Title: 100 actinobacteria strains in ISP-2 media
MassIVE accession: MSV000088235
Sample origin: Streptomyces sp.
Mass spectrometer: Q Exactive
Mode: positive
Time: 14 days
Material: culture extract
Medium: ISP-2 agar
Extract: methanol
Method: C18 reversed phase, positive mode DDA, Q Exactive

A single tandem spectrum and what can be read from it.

MsmsSpectrum(Spectrum="F1", PrecursorMz=786.3636, Z="1+", RetentionTimeS=66, mz=np.array([115.051,129.102,130.105,186.124,187.072,211.108,244.093,268.130,269.133,276.156,297.156,301.115,315.166,325.151,333.177,334.181,436.185,454.193,484.242,493.205,511.216,519.242,621.302,639.312,657.322,768.354,769.348,786.364]), rel_int=np.array([2,51,2,49,16,4,20,13,2,16,3,4,4,19,31,2,2,13,3,7,6,6,9,2,5,8,3,100]), ion=["C4H7N2O2+","C6H13N2O+","","C8H16N3O2+","C7H11N2O4+","C10H15N2O3+","","","","","C13H21N4O4+","C11H17N4O6+","C13H23N4O5+","C14H21N4O5+","C13H25N4O6+","","","","","","","","","","C36H45N6O4S+","C41H50N7O6S+ (H2O lost)","","precursor"])
ID: Best ion formula, uncertain: C41H52N7O7S+. Confidence 0.54.
Ranked candidates for C41H51N7O7S [M+H]+: CC(C)(C)OC(=O)NC1c2ccccc2CC12CCN(c1nc3c(nc1CCC(=O)O)c(N1CCCc4c1cccc4S(C)(=O)=O)nn3C1CCCCO1)CC2 18%; CC(=O)OCc1nc2c(N3CCCc4c3cccc4S(C)(=O)=O)nn(C3CCCCO3)c2nc1N1CCC2(CC1)Cc1ccccc1C2NC(=O)OC(C)(C)C 10%; not listed 72%
